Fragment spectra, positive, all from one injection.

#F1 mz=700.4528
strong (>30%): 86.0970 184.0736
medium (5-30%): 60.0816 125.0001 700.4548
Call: Best ion formula, uncertain: C35H68NNaO9P+. This scan alone may not settle the call. Elutes at 189 s.
Fragment ions: 700.4548: precursor | 86.0970: C5H12N+ | 60.0816: C3H10N+

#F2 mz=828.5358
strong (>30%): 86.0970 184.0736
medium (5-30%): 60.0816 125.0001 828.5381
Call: Best ion formula, uncertain: C44H79NO11P+. Elutes at 190 s.
Fragment ions: 828.5381: precursor | 184.0736: C5H15NO4P+ | 125.0001: C2H6O4P+ | 86.0970: C5H12N+ | 60.0816: C3H10N+

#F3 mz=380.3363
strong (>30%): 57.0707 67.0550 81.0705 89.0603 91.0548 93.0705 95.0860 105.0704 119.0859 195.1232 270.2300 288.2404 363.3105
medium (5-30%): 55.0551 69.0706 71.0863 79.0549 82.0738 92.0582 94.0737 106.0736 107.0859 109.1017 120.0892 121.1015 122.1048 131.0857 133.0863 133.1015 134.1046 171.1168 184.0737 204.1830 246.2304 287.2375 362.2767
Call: Ion formula C20H46NO5+; adduct and structure open. Elutes at 189 s.
Fragment ions: 363.3105: C20H43O5+ (NH3 lost) | 195.1232: C8H19O5+ (C12H27N lost) | 133.1015: C10H13+ | 131.0857: C10H11+ | 121.1015: C9H13+ | 119.0859: C9H11+ | 109.1017: C8H13+ | 107.0859: C8H11+ | 105.0704: C8H9+ | 95.0860: C7H11+ | 93.0705: C7H9+ | 91.0548: C7H7+ | 81.0705: C6H9+ | 79.0549: C6H7+ | 71.0863: C5H11+ | 69.0706: C5H9+ | 67.0550: C5H7+ | 57.0707: C4H9+ | 55.0551: C4H7+

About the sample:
Source: Mus musculus
Mass spectrometer: Q Exactive Plus
Study design: Spatial metabolomics of influenza A virus infection in mice. Systematically sectioned lung tissue and plasma from infected and uninfected mice were compared by LC-MS/MS to map metabolic perturbation across lung positions.
Health: influenza
Material: lung tissue
Latitude and longitude as deposited: 35.19 N, 97.44 W
Extract: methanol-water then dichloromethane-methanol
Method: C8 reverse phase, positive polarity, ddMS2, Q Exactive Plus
Treatment: influenza A virus infection
Data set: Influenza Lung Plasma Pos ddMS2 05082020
